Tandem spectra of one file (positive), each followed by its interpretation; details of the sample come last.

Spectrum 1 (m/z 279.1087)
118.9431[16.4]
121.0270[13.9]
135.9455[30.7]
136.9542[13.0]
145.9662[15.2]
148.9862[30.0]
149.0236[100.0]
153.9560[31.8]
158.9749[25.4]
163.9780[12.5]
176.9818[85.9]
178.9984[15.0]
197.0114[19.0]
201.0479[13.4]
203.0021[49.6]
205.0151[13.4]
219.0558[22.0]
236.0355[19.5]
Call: Reads as metal adduct ion. Confidence 0.54. Retention 0.3 min.

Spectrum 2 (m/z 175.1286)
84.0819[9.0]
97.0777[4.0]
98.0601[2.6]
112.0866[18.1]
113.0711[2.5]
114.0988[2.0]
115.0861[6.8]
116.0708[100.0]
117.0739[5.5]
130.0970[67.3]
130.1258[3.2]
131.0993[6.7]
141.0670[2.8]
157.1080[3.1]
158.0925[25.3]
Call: Low-mass fragments fit 84.0819 C5H10N+. Retention 0.7 min.

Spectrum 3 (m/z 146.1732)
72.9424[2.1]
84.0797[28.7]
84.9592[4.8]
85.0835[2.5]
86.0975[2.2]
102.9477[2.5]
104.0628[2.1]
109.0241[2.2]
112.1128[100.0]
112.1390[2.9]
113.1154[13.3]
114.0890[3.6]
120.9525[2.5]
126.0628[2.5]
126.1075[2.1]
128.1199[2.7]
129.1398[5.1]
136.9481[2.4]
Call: No confident match or formula. Retention 0.5 min.

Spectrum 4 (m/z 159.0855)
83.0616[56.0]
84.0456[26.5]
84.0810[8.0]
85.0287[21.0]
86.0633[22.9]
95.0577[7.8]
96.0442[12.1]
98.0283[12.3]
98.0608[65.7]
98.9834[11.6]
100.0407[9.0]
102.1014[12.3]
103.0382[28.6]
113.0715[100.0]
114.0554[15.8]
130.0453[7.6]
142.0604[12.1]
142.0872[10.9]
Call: Low-mass fragments fit 83.0616 C4H7N2+. Retention 0.8 min.

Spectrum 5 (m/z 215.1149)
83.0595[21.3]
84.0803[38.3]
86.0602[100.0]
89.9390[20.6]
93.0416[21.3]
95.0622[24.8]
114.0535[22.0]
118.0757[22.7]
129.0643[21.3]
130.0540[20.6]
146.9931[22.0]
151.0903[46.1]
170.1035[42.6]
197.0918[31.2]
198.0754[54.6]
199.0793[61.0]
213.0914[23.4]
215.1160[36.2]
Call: Low-mass fragments fit 95.0622 C5H7N2+, 86.0602 C4H8NO+, 84.0803 C5H10N+. Often a marker: 84.0803 (lysine or pipecolate immonium); isomers are possible. Retention 1.0 min.

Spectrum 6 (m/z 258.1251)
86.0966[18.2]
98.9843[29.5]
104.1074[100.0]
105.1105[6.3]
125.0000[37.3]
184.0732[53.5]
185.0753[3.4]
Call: Low-mass fragments fit 104.1074 C5H14NO+, 86.0966 C5H12N+. Often a marker: 104.1074 (choline); isomers are possible. Retention 0.7 min.

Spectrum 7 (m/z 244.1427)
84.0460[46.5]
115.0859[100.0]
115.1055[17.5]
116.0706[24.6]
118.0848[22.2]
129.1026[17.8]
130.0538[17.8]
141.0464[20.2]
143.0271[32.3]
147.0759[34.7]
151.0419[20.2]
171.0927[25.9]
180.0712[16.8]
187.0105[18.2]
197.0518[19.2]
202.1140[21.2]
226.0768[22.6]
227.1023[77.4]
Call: Low-mass fragments fit 115.0859 C5H11N2O+, 84.0460 C4H6NO+. Often a marker: 84.0460 (glutamate or glutamine fragment); isomers are possible. Retention 0.9 min.

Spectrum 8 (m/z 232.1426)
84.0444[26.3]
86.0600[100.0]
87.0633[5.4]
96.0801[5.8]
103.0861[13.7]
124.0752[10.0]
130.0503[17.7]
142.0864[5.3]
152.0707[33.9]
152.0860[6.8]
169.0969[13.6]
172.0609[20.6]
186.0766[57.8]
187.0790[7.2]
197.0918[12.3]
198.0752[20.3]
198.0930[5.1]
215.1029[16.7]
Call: Low-mass fragments fit 103.0861 C4H11N2O+, 86.0600 C4H8NO+. Ranked ion formulas (unconfirmed): C8H18N5O3+ 0.11. Retention 1.0 min.

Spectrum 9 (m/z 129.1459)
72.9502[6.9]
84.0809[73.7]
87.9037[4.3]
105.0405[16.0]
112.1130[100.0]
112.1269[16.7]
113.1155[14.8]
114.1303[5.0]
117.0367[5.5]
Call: Unknown. Retention 0.5 min.

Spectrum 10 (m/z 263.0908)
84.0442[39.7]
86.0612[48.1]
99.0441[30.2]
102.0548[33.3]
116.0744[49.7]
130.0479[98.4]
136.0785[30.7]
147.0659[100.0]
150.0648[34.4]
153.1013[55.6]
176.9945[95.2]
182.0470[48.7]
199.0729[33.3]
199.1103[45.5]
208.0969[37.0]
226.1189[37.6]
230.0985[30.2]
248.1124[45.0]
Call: Mass differences fit CH2O2 + H2O to 199.0729. Low-mass fragments fit 102.0548 C4H8NO2+, 86.0612 C4H8NO+. Retention 1.0 min.

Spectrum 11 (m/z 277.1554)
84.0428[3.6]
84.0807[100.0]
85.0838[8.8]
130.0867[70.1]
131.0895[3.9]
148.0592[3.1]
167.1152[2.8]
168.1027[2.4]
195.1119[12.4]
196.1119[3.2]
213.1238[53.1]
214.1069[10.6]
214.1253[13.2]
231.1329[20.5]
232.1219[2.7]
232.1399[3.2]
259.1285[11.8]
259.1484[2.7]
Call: Ranked ion formulas (unconfirmed): C15H21N2O3+ 0.82. Top candidate: [M+H]+ of C15H20N2O3. Under C15H21N2O3+: fragments: 213.1238 C10H17N2O3+, 195.1119 C10H15N2O2+, 130.0867 C6H12NO2+, 84.0807 C5H10N+. Retention 0.7 min.

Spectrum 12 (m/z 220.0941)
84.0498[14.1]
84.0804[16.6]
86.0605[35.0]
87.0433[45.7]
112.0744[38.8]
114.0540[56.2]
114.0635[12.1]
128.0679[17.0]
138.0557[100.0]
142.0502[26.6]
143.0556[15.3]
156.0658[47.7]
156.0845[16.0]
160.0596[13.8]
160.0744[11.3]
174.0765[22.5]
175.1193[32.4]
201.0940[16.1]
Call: Ranked ion formulas (unconfirmed): C7H14N3O5+ 0.86. Top candidate: [M+H]+ of C7H13N3O5. Under C7H14N3O5+: fragments: 160.0596 C6H10NO4+, 142.0502 C6H8NO3+, 114.0540 C5H8NO2+, 112.0744 C6H10NO+, 87.0433 C4H7O2+, 86.0605 C4H8NO+, 84.0804 C5H10N+. Retention 0.9 min.

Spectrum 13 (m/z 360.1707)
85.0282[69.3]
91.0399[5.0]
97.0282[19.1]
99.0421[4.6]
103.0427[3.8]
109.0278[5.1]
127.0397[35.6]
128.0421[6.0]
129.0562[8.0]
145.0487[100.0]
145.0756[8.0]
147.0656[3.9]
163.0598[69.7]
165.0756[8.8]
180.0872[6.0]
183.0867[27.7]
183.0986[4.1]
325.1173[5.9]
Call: Tentative composition C16H26NO8+. The call may need more than this one scan. Confidence 0.56. Retention 0.8 min.
Peaks:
183.0867 = C6H15O6+
180.0872 = C6H14NO5+
165.0756 = C6H13O5+
163.0598 = C6H11O5+
145.0487 = C6H9O4+
129.0562 = C6H9O3+
127.0397 = C6H7O3+
109.0278 = C6H5O2+
97.0282 = C5H5O2+
91.0399 = C3H7O3+
85.0282 = C4H5O2+

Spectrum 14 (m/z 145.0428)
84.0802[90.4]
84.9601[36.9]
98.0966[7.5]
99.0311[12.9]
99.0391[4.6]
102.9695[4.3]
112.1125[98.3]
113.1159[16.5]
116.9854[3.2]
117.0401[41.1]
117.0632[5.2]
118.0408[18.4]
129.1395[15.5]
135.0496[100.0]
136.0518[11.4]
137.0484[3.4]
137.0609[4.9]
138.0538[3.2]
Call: Unassigned. Retention 0.6 min.

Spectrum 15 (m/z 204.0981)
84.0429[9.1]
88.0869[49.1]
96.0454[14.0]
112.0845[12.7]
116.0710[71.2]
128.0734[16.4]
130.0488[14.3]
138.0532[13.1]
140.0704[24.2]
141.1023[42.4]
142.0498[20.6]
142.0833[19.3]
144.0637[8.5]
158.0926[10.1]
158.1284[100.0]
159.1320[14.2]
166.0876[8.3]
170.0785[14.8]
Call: Mass differences fit CH2O2 to 158.0926. Low-mass fragments fit 116.0710 C5H10NO2+, 88.0869 C3H10N3+. Retention 0.8 min.

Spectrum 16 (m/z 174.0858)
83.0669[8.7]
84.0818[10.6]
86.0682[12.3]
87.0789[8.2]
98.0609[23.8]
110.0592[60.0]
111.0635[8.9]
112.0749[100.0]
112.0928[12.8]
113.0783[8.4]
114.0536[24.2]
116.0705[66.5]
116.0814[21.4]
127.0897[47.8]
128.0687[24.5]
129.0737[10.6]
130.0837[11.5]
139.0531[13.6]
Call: Low-mass fragments fit 116.0705 C5H10NO2+. Retention 0.9 min.

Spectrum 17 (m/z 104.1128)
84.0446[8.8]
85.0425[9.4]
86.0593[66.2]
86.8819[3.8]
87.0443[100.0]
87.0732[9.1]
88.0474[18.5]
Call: No annotation. Retention 0.8 min.

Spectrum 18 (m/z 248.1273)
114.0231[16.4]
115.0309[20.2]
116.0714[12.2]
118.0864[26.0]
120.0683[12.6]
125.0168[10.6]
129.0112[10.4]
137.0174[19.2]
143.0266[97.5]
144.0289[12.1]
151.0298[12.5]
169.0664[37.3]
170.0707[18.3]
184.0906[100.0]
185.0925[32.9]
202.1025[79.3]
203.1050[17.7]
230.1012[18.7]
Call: Low-mass fragments fit 118.0864 C5H12NO2+, 116.0714 C5H10NO2+. Retention 0.8 min.

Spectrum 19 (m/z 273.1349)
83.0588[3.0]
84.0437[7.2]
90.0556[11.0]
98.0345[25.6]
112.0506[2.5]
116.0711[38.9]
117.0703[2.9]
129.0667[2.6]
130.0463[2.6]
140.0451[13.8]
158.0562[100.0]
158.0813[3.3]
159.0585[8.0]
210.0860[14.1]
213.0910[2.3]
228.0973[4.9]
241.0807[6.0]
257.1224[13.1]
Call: Low-mass fragments fit 116.0711 C5H10NO2+, 90.0556 C3H8NO2+. Retention 0.8 min.

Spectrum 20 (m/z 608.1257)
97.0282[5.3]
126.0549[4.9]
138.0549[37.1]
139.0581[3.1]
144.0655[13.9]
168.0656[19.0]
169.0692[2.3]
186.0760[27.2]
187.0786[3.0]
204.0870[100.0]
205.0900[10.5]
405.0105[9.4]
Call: Tentative composition C18H32N3O16P2+. Confidence 0.69. Retention 0.8 min.
Peaks:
204.0870 = C8H14NO5+
186.0760 = C8H12NO4+
168.0656 = C8H10NO3+
144.0655 = C6H10NO3+
138.0549 = C7H8NO2+
126.0549 = C6H8NO2+
97.0282 = C5H5O2+

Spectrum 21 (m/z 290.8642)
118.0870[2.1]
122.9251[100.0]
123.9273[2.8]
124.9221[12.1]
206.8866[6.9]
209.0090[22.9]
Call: Reads as inorganic or metal-containing ion. Confidence 0.80. Retention 0.6 min.

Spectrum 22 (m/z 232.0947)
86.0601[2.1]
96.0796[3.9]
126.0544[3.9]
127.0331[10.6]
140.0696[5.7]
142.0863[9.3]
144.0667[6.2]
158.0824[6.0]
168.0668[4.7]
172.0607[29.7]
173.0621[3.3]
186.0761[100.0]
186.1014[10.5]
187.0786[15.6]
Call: Ranked ion formulas (unconfirmed): C8H14N3O5+ 0.52. Top candidate: [M+H]+ of C8H13N3O5. Under C8H14N3O5+: peaks explained: 172.0607 C7H10NO4+, 158.0824 C7H12NO3+, 144.0667 C6H10NO3+, 142.0863 C7H12NO2+, 140.0696 C7H10NO2+. Retention 0.9 min.

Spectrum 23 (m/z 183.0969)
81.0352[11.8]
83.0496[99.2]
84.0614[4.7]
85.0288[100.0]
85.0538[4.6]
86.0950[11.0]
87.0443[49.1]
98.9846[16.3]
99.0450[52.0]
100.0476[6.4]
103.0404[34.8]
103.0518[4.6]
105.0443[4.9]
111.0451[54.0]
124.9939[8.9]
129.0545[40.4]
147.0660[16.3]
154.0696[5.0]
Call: Unassigned. Retention 0.7 min.

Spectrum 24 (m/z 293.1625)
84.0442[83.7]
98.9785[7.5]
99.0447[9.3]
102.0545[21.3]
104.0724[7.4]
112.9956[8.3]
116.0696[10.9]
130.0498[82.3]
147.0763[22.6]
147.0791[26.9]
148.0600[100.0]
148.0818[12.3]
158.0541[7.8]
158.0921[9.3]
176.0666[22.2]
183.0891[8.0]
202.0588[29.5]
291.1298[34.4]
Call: Low-mass fragments fit 116.0696 C5H10NO2+, 104.0724 C4H10NO2+, 102.0545 C4H8NO2+. Retention 0.7 min.

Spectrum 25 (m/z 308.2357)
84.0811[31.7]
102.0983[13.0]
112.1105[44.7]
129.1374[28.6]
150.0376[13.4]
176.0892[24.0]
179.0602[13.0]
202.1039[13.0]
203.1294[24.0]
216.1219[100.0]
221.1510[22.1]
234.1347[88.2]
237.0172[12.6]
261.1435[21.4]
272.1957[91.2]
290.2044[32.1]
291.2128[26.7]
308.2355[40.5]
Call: Low-mass fragments fit 129.1374 C7H17N2+, 112.1105 C7H14N+, 84.0811 C5H10N+. Often a marker: 84.0811 (lysine or pipecolate immonium); isomers are possible. Retention 0.5 min.
